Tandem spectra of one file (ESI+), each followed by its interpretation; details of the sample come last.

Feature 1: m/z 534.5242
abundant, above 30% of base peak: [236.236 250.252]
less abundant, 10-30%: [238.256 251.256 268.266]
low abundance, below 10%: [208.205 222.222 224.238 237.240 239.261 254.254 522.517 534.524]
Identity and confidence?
The ion is C35H68NO2+. A better scan would help confirm this. RT = 11.6 min

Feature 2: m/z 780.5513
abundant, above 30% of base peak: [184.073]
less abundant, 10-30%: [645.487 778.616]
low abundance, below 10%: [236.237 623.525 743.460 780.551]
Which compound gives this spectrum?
Best ion formula, uncertain: C42H80NNaO8P+. Likely class: Glycerophospholipids. RT = 11.7 min

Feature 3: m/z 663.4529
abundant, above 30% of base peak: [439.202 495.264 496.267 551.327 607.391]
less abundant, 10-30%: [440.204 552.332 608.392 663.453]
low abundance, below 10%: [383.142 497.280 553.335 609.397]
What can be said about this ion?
The ion is C42H64O4P+. A better scan would help confirm this. RT = 11.8 min

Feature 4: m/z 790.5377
abundant, above 30% of base peak: [184.073 649.517 650.520]
less abundant, 10-30%: [120.967 164.011 [C4H7NO4P+] 624.504 645.480 646.487 651.526 744.473 [C43H69O8P+•] 787.513 787.628]
low abundance, below 10%: [119.086 [C9H11+] 133.102 [C10H13+] 265.253 [C18H33O+] 339.290 [C21H39O3+] 354.279 [C24H36NO+] 385.279 647.488 664.498 786.620 788.517]
Identity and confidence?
The ion is C45H77NO8P+. Likely class: Glycerophospholipids. RT = 11.8 min

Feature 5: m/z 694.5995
abundant, above 30% of base peak: [432.370 [C24H50NO5+] 694.596 [C42H80NO6+ (precursor)]]
less abundant, 10-30%: [184.073 433.373 691.539]
low abundance, below 10%: [337.276]
Identity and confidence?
Best ion formula, uncertain: C42H80NO6+. A better scan would help confirm this. RT = 11.8 min

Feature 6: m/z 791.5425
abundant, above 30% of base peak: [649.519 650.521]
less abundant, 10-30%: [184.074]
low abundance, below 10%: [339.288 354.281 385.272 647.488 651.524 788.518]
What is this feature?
The ion is C45H77NO8P+. What was isolated is the M+1 isotope of that ion. RT = 11.9 min

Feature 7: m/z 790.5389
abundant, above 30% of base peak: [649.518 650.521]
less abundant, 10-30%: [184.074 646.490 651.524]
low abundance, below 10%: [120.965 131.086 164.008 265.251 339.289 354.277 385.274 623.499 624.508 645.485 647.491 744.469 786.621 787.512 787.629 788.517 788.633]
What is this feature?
The ion is C45H77NO8P+. RT = 11.9 min

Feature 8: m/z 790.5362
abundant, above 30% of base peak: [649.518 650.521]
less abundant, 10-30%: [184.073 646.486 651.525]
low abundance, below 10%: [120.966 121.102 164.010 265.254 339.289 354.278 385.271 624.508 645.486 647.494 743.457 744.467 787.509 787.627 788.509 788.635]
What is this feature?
The ion is C45H77NO8P+. RT = 11.9 min

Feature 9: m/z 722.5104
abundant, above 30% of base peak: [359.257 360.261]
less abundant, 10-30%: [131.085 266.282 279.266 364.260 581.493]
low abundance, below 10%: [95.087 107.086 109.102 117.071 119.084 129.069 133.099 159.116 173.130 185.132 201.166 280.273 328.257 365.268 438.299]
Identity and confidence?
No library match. No confident formula. Losses from the precursor: C2H8NO4P to 581.493. By mass alone: 117.071 C9H9+, 107.086 C8H11+. RT = 12.0 min

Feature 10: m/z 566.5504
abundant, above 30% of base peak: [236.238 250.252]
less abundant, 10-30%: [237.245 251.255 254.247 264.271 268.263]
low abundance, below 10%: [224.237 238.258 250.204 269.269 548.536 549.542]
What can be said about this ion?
The ion is C36H72NO3+. A better scan would help confirm this. RT = 12.0 min

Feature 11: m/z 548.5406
abundant, above 30% of base peak: [208.205 236.238 [C16H30N+]]
less abundant, 10-30%: [196.206 [C13H26N+] 226.216 237.241 254.248 [C16H32NO+] 264.268]
low abundance, below 10%: [209.207 224.229 250.251 298.345 459.358]
What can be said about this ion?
A weak lead: Cer 36:1;O2, C36H71NO3, [M+H-H2O]+. A better scan would help confirm this. RT = 12.1 min

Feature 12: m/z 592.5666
abundant, above 30% of base peak: [208.206 [C14H26N+] 236.237 [C16H30N+] 589.534]
less abundant, 10-30%: [196.207 [C13H26N+] 226.217 [C14H28NO+]]
low abundance, below 10%: [209.210 237.242 254.245 313.240 481.427 574.554 590.545]
What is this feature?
A weak lead: Cer 38:2;O2, C38H73NO3, [M+H]+. RT = 12.1 min

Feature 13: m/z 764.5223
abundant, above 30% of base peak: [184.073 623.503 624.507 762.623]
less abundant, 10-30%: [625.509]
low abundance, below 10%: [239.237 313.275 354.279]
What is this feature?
The ion is C43H75NO8P+. RT = 12.1 min

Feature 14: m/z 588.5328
abundant, above 30% of base peak: [588.533 [C38H70NO3+ (precursor)]]
less abundant, 10-30%: [208.206 [C14H26N+]]
low abundance, below 10%: [196.206 [C13H26N+] 226.217 [C14H28NO+] 236.235 308.298 313.237 574.553]
Identity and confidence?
A weak lead: Cer 38:4;O2, C38H69NO3, [M+H]+. A better scan would help confirm this. RT = 12.1 min

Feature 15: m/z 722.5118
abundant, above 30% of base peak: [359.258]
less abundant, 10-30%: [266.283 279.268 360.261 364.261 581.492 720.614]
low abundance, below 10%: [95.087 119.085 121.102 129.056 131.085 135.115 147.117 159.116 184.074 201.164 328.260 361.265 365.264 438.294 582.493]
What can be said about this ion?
The ion is C41H73NO7P+. RT = 12.2 min

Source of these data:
Source given for the study: food metagenome
Instrument: maXis
Run details: material: Shrimp_cooked_NS_as_to_cooking_method; method: C18 reverse phase UHPLC, ESI positive, Bruker maXis impact HD; setting: solid material, frozen; extract: ethanol-water (19:1)
Project: GFOP - Food - Beverage - Data set 1
